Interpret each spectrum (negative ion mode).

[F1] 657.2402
strong (>30%): 387.145 [C21H23O7-] 225.077 [C11H13O5-] 195.066 [C10H11O4-] 165.019 [C8H5O4-] 59.014 [C2H3O2-]
medium (5-30%): 435.167 [C22H27O9-] 375.069 372.121 210.053 209.082 [C11H13O4-] 194.059 [C10H10O4-•] 191.056 [C7H11O6-] 180.043 [C9H8O4-•] 179.035 [C9H7O4-] 161.024 [C9H5O3-] 135.046 [C8H7O2-] 96.960
weak (<5%): 137.025 [C7H5O3-]
Result: Tentatively COc1cc(C=CCO)cc(OC)c1OC(CO)C(O)c1cc(OC)c(OC2OC(CO)C(O)C(O)C2O)c(OC)c1 or a related isomer (C28H38O14, [M+CH3COO]-). (p = 0.52). Collision energy 27.5.
Candidates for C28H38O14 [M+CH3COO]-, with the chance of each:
  COc1cc(C=CCO)cc(OC)c1OC(CO)C(O)c1cc(OC)c(OC2OC(CO)C(O)C(O)C2O)c(OC)c1: 0.20
  other: 0.80

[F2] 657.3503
strong (>30%): 211.134 [C12H19O3-] 209.118 [C12H17O3-]
medium (5-30%): 253.093 [C9H17O8-] 227.129 [C12H19O4-] 212.138 183.139 [C11H19O2-]
weak (<5%): 210.122 191.056 [C7H11O6-]
Result: C33H53O13-; most likely C33H54O13 as [M-H]-. No structure assigned. (p = 0.73). Collision energy 27.5.

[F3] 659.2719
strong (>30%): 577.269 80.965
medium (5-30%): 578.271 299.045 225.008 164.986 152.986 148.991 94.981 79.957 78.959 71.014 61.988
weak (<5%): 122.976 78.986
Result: Small ions: 71.014 C3H3O2-. Collision energy 27.5.

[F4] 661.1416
strong (>30%): 353.067 [C19H13O7-] 309.077 [C18H13O5-] 191.056 [C7H11O6-]
medium (5-30%): 545.131 [C26H25O13- (C4H4O4 lost)] 294.053 [C17H10O5-•] 293.046 [C17H9O5-] 283.097 277.051 [C17H9O4-] 266.059 133.014 [C4H5O5-] 115.004 [C4H3O4-] 96.960 93.035 [C6H5O-] 85.030 [C4H5O2-] 71.014 [C3H3O2-]
weak (<5%): 335.056 [C19H11O6-] 327.087 [C18H15O6-] 310.080
Result: Best ion formula, uncertain: C30H29O17-. (p = 0.59). Collision energy 27.5.

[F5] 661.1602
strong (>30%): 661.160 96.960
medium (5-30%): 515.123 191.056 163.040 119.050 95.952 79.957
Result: Ranked ion formulas (unconfirmed): C31H33O14S- (score 0.11, explains 97%). Collision energy 27.5.

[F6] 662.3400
strong (>30%): 662.340 [C31H52NO14- (precursor)]
medium (5-30%): 533.297 [C26H45O11- (C5H7NO3 lost)] 489.272 [C24H41O10- (C7H11NO4 lost)] 371.244 [C20H35O6-] 191.057 [C7H11O6-] 128.036 [C5H6NO3-] 102.056 [C4H8NO2-] 101.024 [C4H5O3-] 96.960 89.024 [C3H5O3-] 71.014 [C3H3O2-] 59.014 [C2H3O2-]
weak (<5%): 644.325 534.300 515.286 [C26H43O10- (C5H9NO4 lost)] 353.235 [C20H33O5-] 291.197 [C18H27O3-] 243.160 198.185 185.119 [C10H17O3-] 173.046 [C7H9O5-] 167.035 [C8H7O4-] 161.025 [C9H5O3-] 155.035 [C7H7O4-] 146.046 [C5H8NO4-] 137.025 [C7H5O3-] 119.035 [C4H7O4-] 113.025 [C5H5O3-] 98.956 97.066 [C6H9O-] 93.035 [C6H5O-] 87.009 [C3H3O3-] 85.030 [C4H5O2-] 84.046 [C4H6NO-] 83.014 [C4H3O2-] 73.030 [C3H5O2-]
Result: Best ion formula, uncertain: C31H52NO14-. (p = 0.61). Collision energy 27.5.

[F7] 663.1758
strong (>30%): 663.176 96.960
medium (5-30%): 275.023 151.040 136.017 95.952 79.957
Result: Ranked ion formulas (unconfirmed): C31H35O14S- (score 0.15, explains 97%). Collision energy 27.5.

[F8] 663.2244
strong (>30%): 425.140 [C27H21O5-] 410.116 [C26H18O5-•] 237.077 [C12H13O5-]
medium (5-30%): 426.143 411.120 409.108 381.113 [C25H17O4-] 191.056 [C7H11O6-] 163.040 [C9H7O3-] 145.030 [C9H5O2-] 135.045 [C8H7O2-] 119.050 [C8H7O-] 117.035 [C8H5O-]
weak (<5%): 382.119 365.270
Result: Best ion formula, uncertain: C39H35O10-. (p = 0.59). Collision energy 27.5.

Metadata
Study organism: Juncus setchuensis
Acquired on: Q Exactive
Dataset: Reference metabolome of Juncus setchuensis, several tissues, redundant spectra removed
